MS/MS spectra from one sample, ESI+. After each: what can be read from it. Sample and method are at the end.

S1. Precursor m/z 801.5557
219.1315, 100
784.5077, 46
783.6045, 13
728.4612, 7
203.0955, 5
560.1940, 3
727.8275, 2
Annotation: Ion formula probably C48H73N4O6+. This scan alone may not settle the call. Some main peaks are unassigned, so the spectrum may be mixed. Retention time: 844 s.

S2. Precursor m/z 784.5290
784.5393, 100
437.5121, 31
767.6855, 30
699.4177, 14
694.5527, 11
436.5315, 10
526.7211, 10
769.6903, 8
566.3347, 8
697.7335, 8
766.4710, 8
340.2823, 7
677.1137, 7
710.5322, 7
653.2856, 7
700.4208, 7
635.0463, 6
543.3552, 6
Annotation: Ion formula probably C48H70N3O6+. This ion alone may not settle the call. Retention time: 849 s.

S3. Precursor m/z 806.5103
806.5109, 100 <C48H69N3NaO6+ precursor>
370.1755, 21 <C18H25N3NaO4+>
588.3439, 16
152.0075, 5 <C3H3N3NaO3+>
241.1574, 4 <C15H22NaO+>
219.1753, 4 <C15H23O+>
Annotation: Tentatively CC(C)Cc1cc(Cn2c(=O)n(Cc3cc(CC(C)C)c(O)c(C(C)(C)C)c3)c(=O)n(Cc3cc(CC(C)C)c(O)c(C(C)(C)C)c3)c2=O)cc(C(C)(C)C)c1O or a related isomer (C48H69N3O6, [M+Na]+). (p = 0.51). Retention time: 857 s.
Candidates for C48H69N3O6 [M+Na]+, with the chance of each: Irganox 3114, CC(C)(C)c1cc(Cn2c(=O)n(Cc3cc(C(C)(C)C)c(O)c(C(C)(C)C)c3)c(=O)n(Cc3cc(C(C)(C)C)c(O)c(C(C)(C)C)c3)c2=O)cc(C(C)(C)C)c1O: 30% | CC(C)Cc1cc(Cn2c(=O)n(Cc3cc(CC(C)C)c(O)c(C(C)(C)C)c3)c(=O)n(Cc3cc(CC(C)C)c(O)c(C(C)(C)C)c3)c2=O)cc(C(C)(C)C)c1O: 3% | other: 67%

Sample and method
Instrument: LTQ Velos ETD
Study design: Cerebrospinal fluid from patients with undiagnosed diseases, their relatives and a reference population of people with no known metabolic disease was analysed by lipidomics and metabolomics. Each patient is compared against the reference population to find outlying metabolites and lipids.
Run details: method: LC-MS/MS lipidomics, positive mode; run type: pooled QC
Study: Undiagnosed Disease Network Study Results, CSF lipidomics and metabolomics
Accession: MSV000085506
